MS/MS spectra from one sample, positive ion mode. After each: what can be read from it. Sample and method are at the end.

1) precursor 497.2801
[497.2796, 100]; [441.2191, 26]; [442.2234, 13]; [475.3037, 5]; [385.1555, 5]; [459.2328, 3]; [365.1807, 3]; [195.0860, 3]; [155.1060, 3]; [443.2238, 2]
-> Tentatively Cc1c(C)c(S(=O)(=O)NC(N)=NCCCC(N)C(=O)OC(C)(C)C)c(C)c2c1OC(C)(C)CC2 (C24H40N4O5S, [M+H]+). This scan alone may not settle the call. Retention 5.7 min.
Candidates for C24H40N4O5S [M+H]+, with the chance of each: Cc1c(C)c(S(=O)(=O)NC(N)=NCCCC(N)C(=O)OC(C)(C)C)c(C)c2c1OC(C)(C)CC2, p=0.59; none of these, p=0.41
Peaks: m/z 385.1555 C16H25N4O5S+; m/z 441.2191 C20H33N4O5S+ (C4H8 lost); m/z 497.2796 C24H41N4O5S+ (precursor)

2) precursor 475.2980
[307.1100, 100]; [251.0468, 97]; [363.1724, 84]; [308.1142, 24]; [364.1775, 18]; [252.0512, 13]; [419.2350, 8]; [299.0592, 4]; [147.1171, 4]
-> C28H44O4P+; most likely C28H43O4P as [M+H]+. No structure assigned. Likely class: Organic phosphoric acids and derivatives. Retention 5.7 min.
Candidates for C28H43O4P [M+H]+, with the chance of each: bis(2,4-ditert-butylphenyl) hydrogen phosphate, CC(C)(C)c1ccc(OP(=O)(O)Oc2ccc(C(C)(C)C)cc2C(C)(C)C)c(C(C)(C)C)c1, p=0.30; bis(2,6-ditert-butylphenyl) hydrogen phosphate, CC(C)(C)c1cccc(C(C)(C)C)c1OP(=O)(O)Oc1c(C(C)(C)C)cccc1C(C)(C)C, p=0.07; CC(C)(C)CC(C)(C)c1ccc(OP(=O)(O)Oc2ccc(C(C)(C)CC(C)(C)C)cc2)cc1, p=0.04; bis(3,5-ditert-butylphenyl) hydrogen phosphate, CC(C)(C)c1cc(OP(=O)(O)Oc2cc(C(C)(C)C)cc(C(C)(C)C)c2)cc(C(C)(C)C)c1, p=0.03; none of these, p=0.56
Peaks: m/z 147.1171 C11H15+; m/z 251.0468 C12H12O4P+; m/z 307.1100 C16H20O4P+; m/z 363.1724 C20H28O4P+; m/z 419.2350 C24H36O4P+ (C4H8 lost)

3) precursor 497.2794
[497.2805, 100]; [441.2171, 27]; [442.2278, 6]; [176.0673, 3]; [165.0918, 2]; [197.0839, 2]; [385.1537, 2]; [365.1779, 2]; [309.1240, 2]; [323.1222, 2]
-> Tentatively Cc1c(C)c(S(=O)(=O)NC(N)=NCCCC(N)C(=O)OC(C)(C)C)c(C)c2c1OC(C)(C)CC2 (C24H40N4O5S, [M+H]+). This scan alone may not settle the call. Retention 5.7 min.
Candidates for C24H40N4O5S [M+H]+, with the chance of each: Cc1c(C)c(S(=O)(=O)NC(N)=NCCCC(N)C(=O)OC(C)(C)C)c(C)c2c1OC(C)(C)CC2, p=0.62; none of these, p=0.38
Peaks: m/z 165.0918 C10H13O2+; m/z 176.0673 C5H10N3O4+; m/z 309.1240 C10H21N4O5S+; m/z 385.1537 C16H25N4O5S+; m/z 441.2171 C20H33N4O5S+ (C4H8 lost); m/z 442.2278 C20H34N4O5S+•; m/z 497.2805 C24H41N4O5S+ (precursor)

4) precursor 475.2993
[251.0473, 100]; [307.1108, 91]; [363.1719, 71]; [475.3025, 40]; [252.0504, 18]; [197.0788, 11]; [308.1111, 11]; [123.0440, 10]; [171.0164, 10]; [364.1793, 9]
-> C28H44O4P+; most likely C28H43O4P as [M+H]+. No structure assigned. Likely class: Organic phosphoric acids and derivatives. Retention 6.2 min.
Candidates for C28H43O4P [M+H]+, with the chance of each: bis(2,4-ditert-butylphenyl) hydrogen phosphate, CC(C)(C)c1ccc(OP(=O)(O)Oc2ccc(C(C)(C)C)cc2C(C)(C)C)c(C(C)(C)C)c1, p=0.30; bis(2,6-ditert-butylphenyl) hydrogen phosphate, CC(C)(C)c1cccc(C(C)(C)C)c1OP(=O)(O)Oc1c(C(C)(C)C)cccc1C(C)(C)C, p=0.07; CC(C)(C)CC(C)(C)c1ccc(OP(=O)(O)Oc2ccc(C(C)(C)CC(C)(C)C)cc2)cc1, p=0.04; bis(3,5-ditert-butylphenyl) hydrogen phosphate, CC(C)(C)c1cc(OP(=O)(O)Oc2cc(C(C)(C)C)cc(C(C)(C)C)c2)cc(C(C)(C)C)c1, p=0.03; none of these, p=0.56
Peaks: m/z 251.0473 C12H12O4P+; m/z 307.1108 C16H20O4P+; m/z 363.1719 C20H28O4P+; m/z 475.3025 C28H44O4P+ (precursor)

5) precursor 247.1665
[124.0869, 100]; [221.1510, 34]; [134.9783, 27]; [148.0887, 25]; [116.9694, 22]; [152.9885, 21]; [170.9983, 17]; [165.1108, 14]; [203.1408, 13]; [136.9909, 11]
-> Tentative composition C12H19N6+. Much of the strong signal is not assigned to this ion. Retention 6.2 min.

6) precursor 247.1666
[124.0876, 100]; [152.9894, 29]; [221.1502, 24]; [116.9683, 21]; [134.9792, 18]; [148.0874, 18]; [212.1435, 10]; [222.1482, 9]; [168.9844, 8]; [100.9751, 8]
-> Tentative composition C12H19N6+. Retention 6.2 min.
Peaks: m/z 124.0876 C6H10N3+; m/z 148.0874 C8H10N3+ (C4H9N3 lost); m/z 221.1502 C10H17N6+ (C2H2 lost)

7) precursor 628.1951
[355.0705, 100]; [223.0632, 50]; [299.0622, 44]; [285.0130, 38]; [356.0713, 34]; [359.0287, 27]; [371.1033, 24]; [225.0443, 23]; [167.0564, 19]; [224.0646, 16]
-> Likely siloxane background ion. Retention 6.4 min.

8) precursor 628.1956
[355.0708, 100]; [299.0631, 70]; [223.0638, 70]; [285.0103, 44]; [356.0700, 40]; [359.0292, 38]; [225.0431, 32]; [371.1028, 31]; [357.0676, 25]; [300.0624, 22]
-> Likely siloxane background ion. Retention 6.5 min.

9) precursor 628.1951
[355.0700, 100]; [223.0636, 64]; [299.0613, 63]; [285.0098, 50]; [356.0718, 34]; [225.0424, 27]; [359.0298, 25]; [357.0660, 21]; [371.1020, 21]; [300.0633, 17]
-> Likely siloxane background ion. Retention 6.5 min.

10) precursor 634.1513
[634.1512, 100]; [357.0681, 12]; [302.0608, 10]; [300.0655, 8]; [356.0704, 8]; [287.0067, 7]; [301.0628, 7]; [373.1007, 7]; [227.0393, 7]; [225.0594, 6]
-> Tentative composition C39H24NO8+. Retention 6.5 min.
Peaks: m/z 300.0655 C19H10NO3+; m/z 634.1512 C39H24NO8+ (precursor)

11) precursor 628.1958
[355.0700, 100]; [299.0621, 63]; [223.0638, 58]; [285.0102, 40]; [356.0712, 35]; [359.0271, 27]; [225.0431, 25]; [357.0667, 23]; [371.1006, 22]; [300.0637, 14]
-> Likely siloxane background ion. Retention 6.5 min.

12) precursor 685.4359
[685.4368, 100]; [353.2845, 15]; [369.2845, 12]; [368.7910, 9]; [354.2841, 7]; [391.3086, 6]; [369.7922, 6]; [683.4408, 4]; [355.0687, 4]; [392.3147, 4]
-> Tentative composition C42H63NaO4P+. This ion alone may not settle the call. Retention 6.6 min.

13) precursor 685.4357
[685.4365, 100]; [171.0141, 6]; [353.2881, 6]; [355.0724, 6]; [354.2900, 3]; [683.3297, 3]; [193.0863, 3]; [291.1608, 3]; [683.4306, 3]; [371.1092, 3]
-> Ion formula C42H63NaO4P+; adduct and structure open. This ion alone may not settle the call. Retention 6.6 min.

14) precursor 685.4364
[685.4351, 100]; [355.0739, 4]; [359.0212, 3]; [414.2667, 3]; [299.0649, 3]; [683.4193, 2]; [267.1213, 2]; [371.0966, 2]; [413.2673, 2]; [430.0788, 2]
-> Tentative composition C42H63NaO4P+. This ion alone may not settle the call. Retention 6.7 min.

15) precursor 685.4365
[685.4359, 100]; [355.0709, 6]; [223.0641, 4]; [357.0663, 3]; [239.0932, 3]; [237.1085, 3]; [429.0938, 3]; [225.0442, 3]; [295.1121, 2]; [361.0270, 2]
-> Tentative composition C42H63NaO4P+. This ion alone may not settle the call. Retention 6.7 min.

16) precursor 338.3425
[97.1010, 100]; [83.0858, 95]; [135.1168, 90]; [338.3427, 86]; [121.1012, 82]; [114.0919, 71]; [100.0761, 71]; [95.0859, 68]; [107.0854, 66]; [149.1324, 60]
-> C22H44NO+; most likely C22H43NO as [M+H]+. No structure assigned. Likely class: Fatty Acyls. Retention 6.7 min.
Peaks: m/z 83.0858 C6H11+; m/z 95.0859 C7H11+; m/z 97.1010 C7H13+; m/z 100.0761 C5H10NO+; m/z 107.0854 C8H11+; m/z 114.0919 C6H12NO+; m/z 121.1012 C9H13+; m/z 135.1168 C10H15+; m/z 149.1324 C11H17+; m/z 338.3427 C22H44NO+ (precursor)

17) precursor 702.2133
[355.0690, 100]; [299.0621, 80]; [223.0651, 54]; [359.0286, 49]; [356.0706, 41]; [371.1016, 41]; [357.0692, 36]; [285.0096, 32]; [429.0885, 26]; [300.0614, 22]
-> Likely siloxane background ion. Retention 6.7 min.

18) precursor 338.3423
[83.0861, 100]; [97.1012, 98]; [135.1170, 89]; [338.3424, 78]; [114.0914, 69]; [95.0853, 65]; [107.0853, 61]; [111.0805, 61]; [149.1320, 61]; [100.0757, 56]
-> C22H44NO+; most likely C22H43NO as [M+H]+. No structure assigned. Likely class: Fatty Acyls. Retention 6.8 min.
Peaks: m/z 83.0861 C6H11+; m/z 95.0853 C7H11+; m/z 97.1012 C7H13+; m/z 100.0757 C5H10NO+; m/z 107.0853 C8H11+; m/z 111.0805 C7H11O+; m/z 114.0914 C6H12NO+; m/z 135.1170 C10H15+; m/z 149.1320 C11H17+; m/z 338.3424 C22H44NO+ (precursor)

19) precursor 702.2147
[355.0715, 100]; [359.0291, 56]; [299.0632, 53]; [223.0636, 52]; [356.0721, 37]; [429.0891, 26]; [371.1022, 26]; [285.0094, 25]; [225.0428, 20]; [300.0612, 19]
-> Likely siloxane background ion. Retention 6.8 min.

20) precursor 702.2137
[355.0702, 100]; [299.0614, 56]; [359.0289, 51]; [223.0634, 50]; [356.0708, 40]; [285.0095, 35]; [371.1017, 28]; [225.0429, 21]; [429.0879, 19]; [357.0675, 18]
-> Likely siloxane background ion. Retention 6.8 min.

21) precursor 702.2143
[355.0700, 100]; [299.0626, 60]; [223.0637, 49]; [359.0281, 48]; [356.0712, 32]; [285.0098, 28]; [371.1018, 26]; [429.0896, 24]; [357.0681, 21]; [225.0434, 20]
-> Likely siloxane background ion. Retention 6.8 min.

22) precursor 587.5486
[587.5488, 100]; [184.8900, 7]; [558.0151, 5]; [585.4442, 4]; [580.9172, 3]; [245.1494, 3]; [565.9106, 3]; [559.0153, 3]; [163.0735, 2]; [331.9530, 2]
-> Likely inorganic or metal-containing ion. This scan alone may not settle the call. Retention 7.0 min.

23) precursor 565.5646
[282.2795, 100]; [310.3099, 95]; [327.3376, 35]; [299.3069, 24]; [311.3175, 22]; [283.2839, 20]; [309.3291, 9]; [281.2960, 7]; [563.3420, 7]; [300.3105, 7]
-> [M+H]+ of C36H72N2O2; probably N-[2-(hexadecanoylamino)ethyl]octadecanamide, CCCCCCCCCCCCCCCCCC(=O)NCCNC(=O)CCCCCCCCCCCCCCC or a near isomer. Retention 7.0 min.
Candidates for C36H72N2O2 [M+H]+, with the chance of each: N-[2-(hexadecanoylamino)ethyl]octadecanamide, CCCCCCCCCCCCCCCCCC(=O)NCCNC(=O)CCCCCCCCCCCCCCC, p=0.72; none of these, p=0.28
Peaks: m/z 281.2960 C18H37N2+; m/z 282.2795 C18H36NO+; m/z 299.3069 C18H39N2O+; m/z 309.3291 C20H41N2+; m/z 310.3099 C20H40NO+; m/z 327.3376 C20H43N2O+

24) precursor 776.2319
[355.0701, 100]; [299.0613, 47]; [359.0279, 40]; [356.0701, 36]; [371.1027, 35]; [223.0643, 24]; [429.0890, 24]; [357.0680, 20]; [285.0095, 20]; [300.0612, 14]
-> Likely siloxane background ion. Retention 7.1 min.

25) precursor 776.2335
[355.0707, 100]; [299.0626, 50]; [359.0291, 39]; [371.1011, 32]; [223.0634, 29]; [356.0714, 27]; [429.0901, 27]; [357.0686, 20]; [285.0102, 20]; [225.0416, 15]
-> Likely siloxane background ion. Retention 7.1 min.

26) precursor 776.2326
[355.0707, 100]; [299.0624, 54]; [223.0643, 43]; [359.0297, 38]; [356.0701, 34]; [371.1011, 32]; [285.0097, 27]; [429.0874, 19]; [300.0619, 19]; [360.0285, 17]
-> Likely siloxane background ion. Retention 7.1 min.

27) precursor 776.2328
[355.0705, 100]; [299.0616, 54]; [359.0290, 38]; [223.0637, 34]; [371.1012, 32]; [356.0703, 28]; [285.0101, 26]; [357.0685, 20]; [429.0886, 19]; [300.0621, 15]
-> Likely siloxane background ion. Retention 7.2 min.

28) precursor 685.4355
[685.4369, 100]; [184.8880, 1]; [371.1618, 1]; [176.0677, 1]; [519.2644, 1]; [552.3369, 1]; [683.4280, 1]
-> Likely siloxane background ion. This scan alone may not settle the call. Retention 7.2 min.

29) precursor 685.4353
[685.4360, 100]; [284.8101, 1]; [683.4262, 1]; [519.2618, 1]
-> Likely siloxane background ion. This scan alone may not settle the call. Retention 7.3 min.

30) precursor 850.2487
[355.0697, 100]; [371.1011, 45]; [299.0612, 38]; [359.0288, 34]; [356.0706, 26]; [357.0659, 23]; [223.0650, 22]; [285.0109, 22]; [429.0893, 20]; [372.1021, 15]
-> Likely siloxane background ion. Retention 7.4 min.

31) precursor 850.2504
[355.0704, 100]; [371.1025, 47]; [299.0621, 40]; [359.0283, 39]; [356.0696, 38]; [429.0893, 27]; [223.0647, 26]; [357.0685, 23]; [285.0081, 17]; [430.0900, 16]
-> Likely siloxane background ion. Retention 7.5 min.

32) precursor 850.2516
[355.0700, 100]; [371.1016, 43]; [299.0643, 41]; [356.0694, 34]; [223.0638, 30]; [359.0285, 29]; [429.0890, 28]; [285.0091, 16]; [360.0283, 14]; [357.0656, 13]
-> Likely siloxane background ion. Retention 7.5 min.

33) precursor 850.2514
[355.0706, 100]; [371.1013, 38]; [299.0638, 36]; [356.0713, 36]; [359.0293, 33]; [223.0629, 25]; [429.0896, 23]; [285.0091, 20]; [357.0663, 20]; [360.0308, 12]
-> Likely siloxane background ion. Retention 7.5 min.

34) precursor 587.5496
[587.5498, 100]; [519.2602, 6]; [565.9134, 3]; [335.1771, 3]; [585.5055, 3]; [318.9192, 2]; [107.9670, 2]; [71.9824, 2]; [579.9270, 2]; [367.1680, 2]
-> Likely inorganic or metal-containing ion. This scan alone may not settle the call. Retention 7.6 min.

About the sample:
Acquired on: impact HD
Run type: blank
Title: Human Gut Bacteria Pilot Biotransformation 48h
MassIVE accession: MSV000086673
